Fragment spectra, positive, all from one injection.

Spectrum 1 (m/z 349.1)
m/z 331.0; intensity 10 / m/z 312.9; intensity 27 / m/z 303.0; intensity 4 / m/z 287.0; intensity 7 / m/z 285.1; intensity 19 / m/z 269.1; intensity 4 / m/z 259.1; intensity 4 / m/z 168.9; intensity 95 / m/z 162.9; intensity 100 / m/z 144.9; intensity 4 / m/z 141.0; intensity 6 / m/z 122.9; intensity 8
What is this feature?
Best ion formula, uncertain: C10H14N4O8P+. This spectrum alone may not be enough to confirm it. Eluted at 3150 s. CE 35.

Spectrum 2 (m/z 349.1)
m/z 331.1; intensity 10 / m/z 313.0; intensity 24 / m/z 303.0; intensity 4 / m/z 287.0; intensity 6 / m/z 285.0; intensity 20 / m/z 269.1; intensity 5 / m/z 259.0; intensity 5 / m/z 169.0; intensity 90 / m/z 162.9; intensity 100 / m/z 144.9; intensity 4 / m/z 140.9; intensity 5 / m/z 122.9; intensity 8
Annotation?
Best ion formula, uncertain: C10H14N4O8P+. This spectrum alone may not be enough to confirm it. Eluted at 3255 s. CE 35.

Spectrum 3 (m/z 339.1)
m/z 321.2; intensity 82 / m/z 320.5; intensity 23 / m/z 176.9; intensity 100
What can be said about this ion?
Best ion formula, uncertain: C16H19O8+. This spectrum alone may not be enough to confirm it. Eluted at 3313 s. CE 35.

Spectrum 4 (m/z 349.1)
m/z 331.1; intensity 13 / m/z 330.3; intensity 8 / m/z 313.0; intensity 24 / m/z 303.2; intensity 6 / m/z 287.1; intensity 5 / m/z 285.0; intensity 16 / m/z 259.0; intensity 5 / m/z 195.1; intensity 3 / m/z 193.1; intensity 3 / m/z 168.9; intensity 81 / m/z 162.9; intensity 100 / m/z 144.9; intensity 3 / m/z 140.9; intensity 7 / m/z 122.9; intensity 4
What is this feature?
Best ion formula, uncertain: C10H14N4O8P+. This spectrum alone may not be enough to confirm it. Eluted at 3324 s. CE 35.

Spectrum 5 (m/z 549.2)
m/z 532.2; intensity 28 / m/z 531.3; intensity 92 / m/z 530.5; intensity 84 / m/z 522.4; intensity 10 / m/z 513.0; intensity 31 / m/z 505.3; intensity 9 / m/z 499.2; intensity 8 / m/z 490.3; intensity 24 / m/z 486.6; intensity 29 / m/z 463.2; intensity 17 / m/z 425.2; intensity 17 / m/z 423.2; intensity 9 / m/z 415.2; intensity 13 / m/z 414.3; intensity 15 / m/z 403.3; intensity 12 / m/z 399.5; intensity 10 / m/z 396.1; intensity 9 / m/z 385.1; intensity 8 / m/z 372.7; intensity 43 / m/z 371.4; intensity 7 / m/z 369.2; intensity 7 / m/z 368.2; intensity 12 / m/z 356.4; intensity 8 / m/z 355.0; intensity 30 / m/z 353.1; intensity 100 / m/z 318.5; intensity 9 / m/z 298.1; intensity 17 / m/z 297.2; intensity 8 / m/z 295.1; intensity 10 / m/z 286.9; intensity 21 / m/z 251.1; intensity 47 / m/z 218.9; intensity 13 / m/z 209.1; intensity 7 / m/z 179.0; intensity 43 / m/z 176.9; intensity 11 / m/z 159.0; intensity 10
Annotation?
Best ion formula, uncertain: C24H30NaO13+. This spectrum alone may not be enough to confirm it. Eluted at 3335 s. CE 35.

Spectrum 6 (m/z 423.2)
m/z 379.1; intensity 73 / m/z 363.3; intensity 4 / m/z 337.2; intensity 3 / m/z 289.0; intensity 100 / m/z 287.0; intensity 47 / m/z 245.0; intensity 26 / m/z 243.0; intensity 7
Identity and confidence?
Best ion formula, uncertain: C19H28NaO9+. This spectrum alone may not be enough to confirm it. Eluted at 3339 s. CE 35.

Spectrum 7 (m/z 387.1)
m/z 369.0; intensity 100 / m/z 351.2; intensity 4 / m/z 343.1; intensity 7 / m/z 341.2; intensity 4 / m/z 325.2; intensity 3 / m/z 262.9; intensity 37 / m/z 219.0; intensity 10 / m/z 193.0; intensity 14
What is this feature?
Best ion formula, uncertain: C20H19O8+. This spectrum alone may not be enough to confirm it. Eluted at 3378 s. CE 35.

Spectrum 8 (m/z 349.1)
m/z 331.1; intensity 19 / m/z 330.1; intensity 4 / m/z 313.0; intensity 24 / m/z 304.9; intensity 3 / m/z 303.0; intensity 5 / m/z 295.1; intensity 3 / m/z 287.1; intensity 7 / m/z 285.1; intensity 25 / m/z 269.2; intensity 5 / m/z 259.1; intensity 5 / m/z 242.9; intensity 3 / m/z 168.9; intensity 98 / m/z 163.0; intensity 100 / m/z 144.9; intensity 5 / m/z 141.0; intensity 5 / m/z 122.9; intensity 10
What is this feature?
Best ion formula, uncertain: C10H14N4O8P+. This spectrum alone may not be enough to confirm it. Eluted at 3380 s. CE 35.

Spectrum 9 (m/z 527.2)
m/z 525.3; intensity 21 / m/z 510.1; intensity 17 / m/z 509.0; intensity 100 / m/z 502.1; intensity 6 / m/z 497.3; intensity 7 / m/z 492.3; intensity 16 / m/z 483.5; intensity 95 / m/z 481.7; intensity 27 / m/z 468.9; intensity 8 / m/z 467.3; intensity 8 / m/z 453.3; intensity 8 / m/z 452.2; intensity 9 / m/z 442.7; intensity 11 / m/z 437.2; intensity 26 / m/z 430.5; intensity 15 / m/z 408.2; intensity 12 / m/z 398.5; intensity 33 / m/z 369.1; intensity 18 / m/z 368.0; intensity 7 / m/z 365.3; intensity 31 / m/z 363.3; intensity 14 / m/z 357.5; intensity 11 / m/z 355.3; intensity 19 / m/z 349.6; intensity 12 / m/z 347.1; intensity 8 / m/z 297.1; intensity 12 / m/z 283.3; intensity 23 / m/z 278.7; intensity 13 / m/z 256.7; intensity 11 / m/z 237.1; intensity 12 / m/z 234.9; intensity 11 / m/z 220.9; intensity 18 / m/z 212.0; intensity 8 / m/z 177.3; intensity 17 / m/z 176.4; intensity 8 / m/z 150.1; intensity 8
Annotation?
Best ion formula, uncertain: C24H31O13+. This spectrum alone may not be enough to confirm it. Eluted at 3493 s. CE 35.

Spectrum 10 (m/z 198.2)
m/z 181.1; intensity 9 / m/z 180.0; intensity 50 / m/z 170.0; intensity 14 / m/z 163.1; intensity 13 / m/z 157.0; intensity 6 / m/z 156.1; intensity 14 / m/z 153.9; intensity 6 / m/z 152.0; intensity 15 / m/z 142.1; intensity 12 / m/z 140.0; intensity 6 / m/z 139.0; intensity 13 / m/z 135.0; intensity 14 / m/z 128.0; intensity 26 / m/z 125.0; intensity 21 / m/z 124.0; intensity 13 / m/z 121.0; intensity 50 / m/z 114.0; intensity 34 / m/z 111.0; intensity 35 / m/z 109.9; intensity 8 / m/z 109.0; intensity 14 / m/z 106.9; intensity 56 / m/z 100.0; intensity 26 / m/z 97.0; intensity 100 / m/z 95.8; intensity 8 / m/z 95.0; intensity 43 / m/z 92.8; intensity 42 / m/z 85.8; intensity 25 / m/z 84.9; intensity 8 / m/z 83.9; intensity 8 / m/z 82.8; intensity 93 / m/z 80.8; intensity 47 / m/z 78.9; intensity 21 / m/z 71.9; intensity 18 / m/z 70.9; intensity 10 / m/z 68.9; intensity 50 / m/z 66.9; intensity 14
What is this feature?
Best ion formula, uncertain: C12H24NO+. This spectrum alone may not be enough to confirm it. Eluted at 3513 s. CE 35.

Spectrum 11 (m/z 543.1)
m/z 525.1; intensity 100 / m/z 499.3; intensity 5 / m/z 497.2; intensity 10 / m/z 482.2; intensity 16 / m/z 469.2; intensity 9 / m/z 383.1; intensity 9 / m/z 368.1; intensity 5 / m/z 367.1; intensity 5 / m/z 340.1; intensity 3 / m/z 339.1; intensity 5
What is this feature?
Best ion formula, uncertain: C30H23O10+. This spectrum alone may not be enough to confirm it. Eluted at 3551 s. CE 35.

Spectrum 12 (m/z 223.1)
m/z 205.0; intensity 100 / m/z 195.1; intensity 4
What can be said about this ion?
Best ion formula, uncertain: C12H15O4+. This spectrum alone may not be enough to confirm it. Eluted at 3570 s. CE 35.

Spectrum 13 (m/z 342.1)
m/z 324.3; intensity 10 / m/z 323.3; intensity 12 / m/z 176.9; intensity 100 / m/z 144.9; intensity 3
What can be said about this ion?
Best ion formula, uncertain: C19H20NO5+. This spectrum alone may not be enough to confirm it. Eluted at 3578 s. CE 35.

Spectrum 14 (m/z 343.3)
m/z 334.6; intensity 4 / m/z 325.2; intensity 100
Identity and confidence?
Best ion formula, uncertain: C20H39O2S+. This spectrum alone may not be enough to confirm it. Eluted at 3605 s. CE 35.

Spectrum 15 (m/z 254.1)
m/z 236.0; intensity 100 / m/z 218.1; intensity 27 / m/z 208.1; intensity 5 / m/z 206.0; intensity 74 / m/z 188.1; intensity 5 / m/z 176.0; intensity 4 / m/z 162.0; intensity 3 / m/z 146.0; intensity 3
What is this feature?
Best ion formula, uncertain: C12H16NO5+. This spectrum alone may not be enough to confirm it. Eluted at 3868 s. CE 35.

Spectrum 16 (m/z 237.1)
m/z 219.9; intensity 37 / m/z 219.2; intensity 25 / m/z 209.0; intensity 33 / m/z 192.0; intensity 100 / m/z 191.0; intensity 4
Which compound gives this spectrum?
Best ion formula, uncertain: C11H13N2O4+. This spectrum alone may not be enough to confirm it. Eluted at 3875 s. CE 35.

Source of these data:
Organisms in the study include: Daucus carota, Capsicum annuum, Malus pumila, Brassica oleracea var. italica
MS platform: LTQ-FT (Thermo Fisher Scientific)
Run details: organism: Daucus carota; tissue: root; isolate: KDRI2022_SE62_KP004
Study: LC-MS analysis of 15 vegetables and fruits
